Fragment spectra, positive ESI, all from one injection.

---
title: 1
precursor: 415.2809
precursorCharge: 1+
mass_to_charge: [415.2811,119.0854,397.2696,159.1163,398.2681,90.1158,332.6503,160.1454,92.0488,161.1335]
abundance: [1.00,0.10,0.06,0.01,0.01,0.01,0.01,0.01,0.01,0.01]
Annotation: Losses from the precursor: H2O to 397.2696. [M+Na]+ of C24H40O4; a weak lead is Deoxycholic acid, CC(CCC(=O)O)C1CCC2C3CCC4CC(O)CCC4(C)C3CC(O)C12C or something close to it. Likely class: Steroids and steroid derivatives. This scan alone may not settle the call. Confidence 0.53. Observed at 319 s.
Structure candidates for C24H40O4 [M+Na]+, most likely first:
- 3-keto Petromyzonol, CC(CCCO)C1CCC2C3C(O)CC4CC(=O)CCC4(C)C3CC(O)C12C, p=10%
- Deoxycholic acid, CC(CCC(=O)O)C1CCC2C3CCC4CC(O)CCC4(C)C3CC(O)C12C, p=10%
- CC(CCC(=O)O)C1CCC2C3CCC4CC(O)CCC4(C)C3C(O)CC12C, p=5%
- CC(CCC(=O)O)C1CCC2C3CCC4(O)CC(O)CCC4(C)C3CCC12C, p=5%
- COC(=O)CC(C)C1CCC2C3C(O)CC4CC(O)CCC4(C)C3CCC12C, p=4%
- other, p=66%

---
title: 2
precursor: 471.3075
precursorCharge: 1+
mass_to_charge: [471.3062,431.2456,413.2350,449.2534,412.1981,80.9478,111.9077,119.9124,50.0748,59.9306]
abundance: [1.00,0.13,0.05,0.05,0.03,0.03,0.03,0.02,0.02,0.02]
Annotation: Ion formula probably C27H44NaO5+. This scan alone may not settle the call. Observed at 320 s.

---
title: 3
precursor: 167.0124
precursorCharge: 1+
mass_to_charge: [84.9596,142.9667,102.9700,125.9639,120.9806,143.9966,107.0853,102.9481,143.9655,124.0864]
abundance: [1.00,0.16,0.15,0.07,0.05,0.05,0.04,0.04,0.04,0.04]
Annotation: Likely inorganic or metal-containing ion. Confidence 0.80. Observed at 322 s.

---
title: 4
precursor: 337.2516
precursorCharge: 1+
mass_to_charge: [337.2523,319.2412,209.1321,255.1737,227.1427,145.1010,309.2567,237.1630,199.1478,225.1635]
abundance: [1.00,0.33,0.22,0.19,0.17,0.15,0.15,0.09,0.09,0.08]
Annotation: Losses from the precursor: H2O to 319.2412, CO to 309.2567. Ion formula probably C24H33O+. This scan alone may not settle the call. Confidence 0.89. Observed at 325 s.

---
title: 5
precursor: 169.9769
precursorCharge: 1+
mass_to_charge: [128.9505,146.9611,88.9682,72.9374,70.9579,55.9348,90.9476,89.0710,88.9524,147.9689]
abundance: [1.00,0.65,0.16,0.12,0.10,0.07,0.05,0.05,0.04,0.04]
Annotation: Likely inorganic or metal-containing ion. Confidence 0.80. Observed at 327 s.

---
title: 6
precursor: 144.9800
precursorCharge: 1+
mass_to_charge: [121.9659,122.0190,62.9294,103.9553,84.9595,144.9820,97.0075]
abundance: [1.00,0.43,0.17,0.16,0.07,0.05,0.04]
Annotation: Likely inorganic or metal-containing ion. Confidence 0.80. Observed at 328 s.

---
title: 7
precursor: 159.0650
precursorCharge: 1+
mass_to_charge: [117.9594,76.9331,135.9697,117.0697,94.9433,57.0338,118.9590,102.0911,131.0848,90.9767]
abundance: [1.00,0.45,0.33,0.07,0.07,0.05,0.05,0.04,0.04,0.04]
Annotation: Likely inorganic or metal-containing ion. Confidence 0.80. Observed at 329 s.

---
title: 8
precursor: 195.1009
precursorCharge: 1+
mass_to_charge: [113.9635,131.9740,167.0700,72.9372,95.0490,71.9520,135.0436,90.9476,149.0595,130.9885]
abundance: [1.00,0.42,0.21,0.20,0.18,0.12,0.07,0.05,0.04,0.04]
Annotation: Losses from the precursor: C2H4 to 167.0700. Ion C11H15O3+, likely [M+H]+ of C11H14O3; structure open. Some main peaks are unassigned, so the spectrum may be mixed. Observed at 332 s.

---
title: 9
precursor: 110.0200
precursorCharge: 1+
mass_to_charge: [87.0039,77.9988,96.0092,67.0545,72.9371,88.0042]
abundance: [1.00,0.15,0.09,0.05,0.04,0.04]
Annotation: Likely magnesium adduct ion: MgC2H4N3O+. This scan alone may not settle the call. Confidence 0.90. Observed at 333 s.

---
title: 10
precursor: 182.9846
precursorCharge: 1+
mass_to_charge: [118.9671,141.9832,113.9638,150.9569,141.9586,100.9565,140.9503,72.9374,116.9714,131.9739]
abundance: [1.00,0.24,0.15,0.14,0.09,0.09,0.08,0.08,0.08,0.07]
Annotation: Likely inorganic or metal-containing ion. Confidence 0.80. Observed at 335 s.

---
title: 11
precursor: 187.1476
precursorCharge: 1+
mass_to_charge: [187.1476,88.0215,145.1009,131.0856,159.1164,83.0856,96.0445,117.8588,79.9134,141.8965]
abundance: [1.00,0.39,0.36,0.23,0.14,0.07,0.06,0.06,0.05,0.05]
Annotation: Losses from the precursor: C2H4 to 159.1164, C3H6 to 145.1009, C4H8 to 131.0856. Ion formula C14H19+; adduct and structure open. Confidence 1.00. Observed at 343 s.

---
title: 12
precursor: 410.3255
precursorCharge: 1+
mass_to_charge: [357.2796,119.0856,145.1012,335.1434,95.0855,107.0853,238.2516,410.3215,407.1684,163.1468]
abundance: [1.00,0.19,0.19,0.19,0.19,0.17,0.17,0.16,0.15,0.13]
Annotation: [M+NH4]+ of C24H40O4; probably ChenoDeoxyCholic acid, CC(CCC(=O)O)C1CCC2C3C(O)CC4CC(O)CCC4(C)C3CCC12C or a near isomer. Confidence 0.73. Observed at 345 s.
Structure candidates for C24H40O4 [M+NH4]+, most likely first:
- CC(CCC(=O)O)C1CCC2C3CCC4CC(O)CCC4(C)C3C(O)CC12C, p=15%
- ChenoDeoxyCholic acid, CC(CCC(=O)O)C1CCC2C3C(O)CC4CC(O)CCC4(C)C3CCC12C, p=12%
- Hyodeoxycholic acid, CC(CCC(=O)O)C1CCC2C3CC(O)C4CC(O)CCC4(C)C3CCC12C, p=11%
- 11beta,12beta-Dihydroxy-5beta-cholan-24-oic Acid, CC(CCC(=O)O)C1CCC2C3CCC4CCCCC4(C)C3C(O)C(O)C12C, p=9%
- Deoxycholic acid, CC(CCC(=O)O)C1CCC2C3CCC4CC(O)CCC4(C)C3CC(O)C12C, p=7%
- other, p=46%

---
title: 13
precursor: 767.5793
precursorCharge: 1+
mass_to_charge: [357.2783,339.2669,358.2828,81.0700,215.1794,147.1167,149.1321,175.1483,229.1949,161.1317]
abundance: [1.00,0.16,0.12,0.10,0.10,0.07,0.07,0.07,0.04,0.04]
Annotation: [M+H]+ of C48H78O7; a weak lead is CC(CCC(=O)OC1CCC2(C)C(CCC3C2CC(O)C2(C)C(C(C)CCC(=O)O)CCC32)C1)C1CCC2C3CCC4CC(O)CCC4(C)C3CC(O)C12C or something close to it. Confidence 0.51. Observed at 346 s.

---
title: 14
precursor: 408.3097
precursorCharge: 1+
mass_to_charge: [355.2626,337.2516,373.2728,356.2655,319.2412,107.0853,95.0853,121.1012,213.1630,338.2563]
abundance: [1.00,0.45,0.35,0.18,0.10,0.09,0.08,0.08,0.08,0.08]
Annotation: Losses from the precursor: H2O + NH3 to 373.2728. [M+NH4]+ of C24H38O4; a weak lead is 7alpha-hydroxy-3-oxo-5beta-cholan-24-oate, CC(CCC(=O)O)C1CCC2C3C(O)CC4CC(=O)CCC4(C)C3CCC12C or something close to it. Confidence 0.68. Observed at 348 s.
Structure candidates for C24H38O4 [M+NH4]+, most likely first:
- Apocholic acid, CC(CCC(=O)O)C1CCC2=C3CCC4CC(O)CCC4(C)C3CC(O)C21C, p=30%
- 7alpha-hydroxy-3-oxo-5beta-cholan-24-oate, CC(CCC(=O)O)C1CCC2C3C(O)CC4CC(=O)CCC4(C)C3CCC12C, p=12%
- other, p=58%

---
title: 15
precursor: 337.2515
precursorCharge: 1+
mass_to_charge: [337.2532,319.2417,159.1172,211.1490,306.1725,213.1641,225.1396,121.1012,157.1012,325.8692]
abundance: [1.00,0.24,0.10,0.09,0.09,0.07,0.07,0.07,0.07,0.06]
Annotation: Losses from the precursor: H2O to 319.2417. Ion formula C24H33O+; adduct and structure open. This scan alone may not settle the call. Confidence 0.94. Observed at 349 s.
Structure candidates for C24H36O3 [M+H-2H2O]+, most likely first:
- CC(CCC=O)C1CCC2C3CCC4CC(O)CCC4(C)C3=CC(=O)C12C, p=8%
- CC(CCC=O)C1CCC2C3C(=O)CC4CC(=O)CCC4(C)C3CCC12C, p=3%
- other, p=89%

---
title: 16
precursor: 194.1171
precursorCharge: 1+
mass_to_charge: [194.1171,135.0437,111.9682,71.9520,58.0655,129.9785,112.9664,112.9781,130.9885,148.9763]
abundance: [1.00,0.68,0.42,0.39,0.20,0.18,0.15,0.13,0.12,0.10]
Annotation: Losses from the precursor: C3H9N to 135.0437. Ion C11H16NO2+, likely [M]+ of C11H16NO2; structure open. Observed at 350 s.

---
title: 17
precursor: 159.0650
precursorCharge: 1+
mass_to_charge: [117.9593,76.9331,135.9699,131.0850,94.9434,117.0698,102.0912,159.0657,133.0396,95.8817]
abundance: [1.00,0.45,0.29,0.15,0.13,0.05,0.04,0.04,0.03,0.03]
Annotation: Likely inorganic or metal-containing ion. Confidence 0.80. Observed at 351 s.

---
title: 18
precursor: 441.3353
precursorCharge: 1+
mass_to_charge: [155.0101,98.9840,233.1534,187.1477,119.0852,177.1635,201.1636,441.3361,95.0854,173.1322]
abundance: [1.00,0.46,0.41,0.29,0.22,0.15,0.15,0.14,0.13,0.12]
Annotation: Ion formula probably C29H45O3+. Confidence 0.69. Observed at 352 s.

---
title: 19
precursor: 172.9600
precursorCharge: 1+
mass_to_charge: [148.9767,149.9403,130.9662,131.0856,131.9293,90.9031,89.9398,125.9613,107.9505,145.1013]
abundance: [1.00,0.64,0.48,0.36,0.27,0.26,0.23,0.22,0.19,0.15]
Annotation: Likely inorganic or metal-containing ion. Confidence 0.80. Observed at 352 s.

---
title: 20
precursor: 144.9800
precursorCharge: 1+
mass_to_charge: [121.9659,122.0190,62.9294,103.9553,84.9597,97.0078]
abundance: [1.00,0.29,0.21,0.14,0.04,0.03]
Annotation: Likely inorganic or metal-containing ion. Confidence 0.80. Observed at 354 s.

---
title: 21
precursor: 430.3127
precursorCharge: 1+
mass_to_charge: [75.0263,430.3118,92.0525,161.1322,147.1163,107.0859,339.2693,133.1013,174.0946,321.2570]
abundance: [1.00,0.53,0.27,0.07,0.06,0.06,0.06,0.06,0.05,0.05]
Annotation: Ion C27H44NOS+, likely [M+H-2H2O]+ of C27H47NO3S; structure open. This scan alone may not settle the call. Confidence 0.75. Observed at 357 s.
Structure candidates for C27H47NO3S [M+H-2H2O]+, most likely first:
- CSCCNC(=O)CCC(C)C1CCC2C3C(O)CC4CC(O)CCC4(C)C3CCC12C, p=17%
- CSCCNC(=O)CCC(C)C1CCC2C3CC(O)C4CC(O)CCC4(C)C3CCC12C (in silico), p=8%
- CSCCNC(=O)CCC(C)C1CCC2C3CCC4CC(O)CCC4(C)C3CC(O)C12C, p=3%
- other, p=72%

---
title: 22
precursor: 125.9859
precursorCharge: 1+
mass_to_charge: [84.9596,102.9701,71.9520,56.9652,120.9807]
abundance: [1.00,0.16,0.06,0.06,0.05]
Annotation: Likely calcium adduct ion: CaC3H4NO2+. Confidence 0.65. Observed at 357 s.

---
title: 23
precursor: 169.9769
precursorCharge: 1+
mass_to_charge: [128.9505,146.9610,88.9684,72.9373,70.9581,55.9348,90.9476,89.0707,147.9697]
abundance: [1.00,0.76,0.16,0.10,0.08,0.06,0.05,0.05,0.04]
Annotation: Likely inorganic or metal-containing ion. Confidence 0.80. Observed at 364 s.

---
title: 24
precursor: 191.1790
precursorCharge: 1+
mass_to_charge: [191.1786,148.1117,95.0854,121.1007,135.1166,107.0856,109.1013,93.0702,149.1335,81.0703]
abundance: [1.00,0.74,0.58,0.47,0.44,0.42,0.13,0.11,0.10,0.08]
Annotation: Losses from the precursor: C4H8 to 135.1166. Ion formula C14H23+; adduct and structure open. Confidence 1.00. Observed at 366 s.

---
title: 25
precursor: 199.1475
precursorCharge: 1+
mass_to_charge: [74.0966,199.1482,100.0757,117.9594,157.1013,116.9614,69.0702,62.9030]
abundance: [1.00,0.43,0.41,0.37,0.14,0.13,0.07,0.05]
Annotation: Losses from the precursor: C3H6 to 157.1013. Ion formula C15H19+; adduct and structure open. This scan alone may not settle the call. Some main peaks are unassigned, so the spectrum may be mixed. Observed at 369 s.

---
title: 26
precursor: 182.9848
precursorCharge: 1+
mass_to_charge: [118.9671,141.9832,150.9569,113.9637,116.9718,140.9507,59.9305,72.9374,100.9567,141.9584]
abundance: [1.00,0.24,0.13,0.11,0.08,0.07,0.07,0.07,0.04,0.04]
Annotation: Likely inorganic or metal-containing ion. Confidence 0.80. Observed at 371 s.

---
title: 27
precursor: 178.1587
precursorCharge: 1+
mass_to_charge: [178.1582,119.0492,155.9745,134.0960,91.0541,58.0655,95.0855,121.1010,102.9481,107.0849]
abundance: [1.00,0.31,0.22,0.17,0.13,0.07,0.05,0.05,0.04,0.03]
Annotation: Ion formula probably C12H20N+. Observed at 372 s.

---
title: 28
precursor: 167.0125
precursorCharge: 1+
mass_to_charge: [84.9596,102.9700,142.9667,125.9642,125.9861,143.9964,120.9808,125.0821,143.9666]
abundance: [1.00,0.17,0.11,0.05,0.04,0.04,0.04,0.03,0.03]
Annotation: Likely inorganic or metal-containing ion. Confidence 0.80. Observed at 373 s.

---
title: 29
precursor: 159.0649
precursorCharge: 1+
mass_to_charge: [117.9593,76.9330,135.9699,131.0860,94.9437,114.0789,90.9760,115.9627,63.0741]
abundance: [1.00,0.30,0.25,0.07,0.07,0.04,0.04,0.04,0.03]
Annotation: Likely inorganic or metal-containing ion. Confidence 0.80. Observed at 373 s.

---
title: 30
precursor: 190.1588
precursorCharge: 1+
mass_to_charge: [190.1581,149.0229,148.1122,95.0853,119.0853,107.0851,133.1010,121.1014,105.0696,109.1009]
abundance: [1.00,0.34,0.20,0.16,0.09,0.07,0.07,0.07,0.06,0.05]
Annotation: Losses from the precursor: C3H6 to 148.1122. Ion formula C13H20N+; adduct and structure open. Confidence 0.97. Observed at 375 s.
Structure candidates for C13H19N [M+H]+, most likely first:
- C=C1CCC(C)C(C)(C)C1C=CC#N, p=6%
- CC1(C)CCC=C2CC(C#N)CCC21, p=4%
- N-(1-phenylpropan-2-yl)but-3-en-1-amine, C=CCCNC(C)Cc1ccccc1, p=4%
- other, p=86%

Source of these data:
Sample origin: Rattus
Acquired on: Q Exactive
Study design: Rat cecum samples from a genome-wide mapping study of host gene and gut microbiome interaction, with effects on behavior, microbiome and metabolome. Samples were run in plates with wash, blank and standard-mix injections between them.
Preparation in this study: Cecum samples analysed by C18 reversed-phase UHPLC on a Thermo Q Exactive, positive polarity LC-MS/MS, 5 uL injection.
Material: cecum
Method: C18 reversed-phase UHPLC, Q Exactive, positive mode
Dataset: SEED - Rat Cecum
Tags: SEED, CMI, rat, cecum
